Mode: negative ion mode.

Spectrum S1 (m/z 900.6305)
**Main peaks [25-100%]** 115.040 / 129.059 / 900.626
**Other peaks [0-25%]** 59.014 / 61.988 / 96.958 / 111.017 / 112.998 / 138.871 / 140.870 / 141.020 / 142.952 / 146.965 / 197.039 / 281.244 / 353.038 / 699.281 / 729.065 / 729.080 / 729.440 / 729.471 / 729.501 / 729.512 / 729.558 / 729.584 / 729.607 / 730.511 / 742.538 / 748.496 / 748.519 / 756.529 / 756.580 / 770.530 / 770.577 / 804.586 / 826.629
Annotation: Neutral losses: C2H2O3 to 826.629. Small ions: 141.020 C6H5O4-, 115.040 C5H7O3-, 59.014 C2H3O2-. Formula: undetermined. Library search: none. RT = 1.3 min

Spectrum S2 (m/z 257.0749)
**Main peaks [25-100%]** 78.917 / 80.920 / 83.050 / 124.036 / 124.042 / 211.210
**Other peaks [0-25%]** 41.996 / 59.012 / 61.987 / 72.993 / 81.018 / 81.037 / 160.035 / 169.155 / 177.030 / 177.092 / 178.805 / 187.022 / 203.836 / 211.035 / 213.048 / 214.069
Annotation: Small ions: 72.993 C2HO3-. Formula: undetermined. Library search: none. The spectrum may be mixed. RT = 1.4 min

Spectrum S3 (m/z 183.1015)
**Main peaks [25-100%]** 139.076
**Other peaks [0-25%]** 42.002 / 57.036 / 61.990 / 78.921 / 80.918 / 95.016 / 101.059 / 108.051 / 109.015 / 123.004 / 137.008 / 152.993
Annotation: Formula candidates: C10H15O3- 0.44. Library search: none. The spectrum may be mixed. RT = 1.4 min

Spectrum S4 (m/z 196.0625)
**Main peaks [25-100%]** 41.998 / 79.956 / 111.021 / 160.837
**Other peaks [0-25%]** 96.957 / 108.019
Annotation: Ion formula probably C9H10NO4-. Another ion of the same compound would help confirm this. Some main peaks are unassigned, so the spectrum may be mixed. The spectrum may be mixed. RT = 1.5 min

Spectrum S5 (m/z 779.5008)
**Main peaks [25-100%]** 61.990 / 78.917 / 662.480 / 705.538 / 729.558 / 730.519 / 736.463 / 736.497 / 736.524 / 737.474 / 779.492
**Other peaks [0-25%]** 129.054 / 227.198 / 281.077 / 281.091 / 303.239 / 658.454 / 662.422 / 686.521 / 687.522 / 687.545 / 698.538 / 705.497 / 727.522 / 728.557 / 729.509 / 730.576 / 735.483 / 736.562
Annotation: Neutral losses: HNCO to 736.497, C2H2O3 to 705.497. Formula: undetermined. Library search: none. RT = 1.5 min

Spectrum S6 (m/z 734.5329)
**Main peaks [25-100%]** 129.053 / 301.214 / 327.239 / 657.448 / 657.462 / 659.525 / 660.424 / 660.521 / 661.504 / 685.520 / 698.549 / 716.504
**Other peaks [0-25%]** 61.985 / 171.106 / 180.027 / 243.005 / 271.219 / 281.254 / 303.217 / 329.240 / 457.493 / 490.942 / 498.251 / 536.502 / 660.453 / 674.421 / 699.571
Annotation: Ion formula probably C40H77ClNO8-. Another ion of the same compound would help confirm this. RT = 1.5 min

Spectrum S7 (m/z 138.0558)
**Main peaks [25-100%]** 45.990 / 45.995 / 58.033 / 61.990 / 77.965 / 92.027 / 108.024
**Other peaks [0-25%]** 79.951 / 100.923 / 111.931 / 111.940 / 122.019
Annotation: Ion formula probably C7H8NO2-. Some main peaks are unassigned, so the spectrum may be mixed. RT = 1.5 min

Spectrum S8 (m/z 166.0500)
**Main peaks [25-100%]** 79.956 / 108.046 [C6H6NO- loss of C2H2O2]
**Other peaks [0-25%]** 61.990 / 79.017 / 80.918 / 92.048 / 107.039 / 108.019 / 120.045 [C7H6NO- loss of CH2O2] / 136.044 / 138.058
Annotation: The ion is C8H8NO3-. This scan alone may not settle the call. RT = 1.5 min

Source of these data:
Species: Homo sapiens
Instrument: ABI Sciex 6600 TripleTOF
Preparation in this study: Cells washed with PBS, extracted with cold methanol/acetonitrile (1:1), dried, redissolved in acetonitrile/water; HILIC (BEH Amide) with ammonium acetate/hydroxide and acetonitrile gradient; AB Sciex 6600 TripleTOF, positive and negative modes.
This injection: material: Cultured cells; genotype: wild type; strain: PLC/PRF/5 (PLC) hepatocellular carcinoma cell line; chromatography: HILIC; ACQUITY UPLC BEH Amide (100 x 2.1mm,1.7um)
Data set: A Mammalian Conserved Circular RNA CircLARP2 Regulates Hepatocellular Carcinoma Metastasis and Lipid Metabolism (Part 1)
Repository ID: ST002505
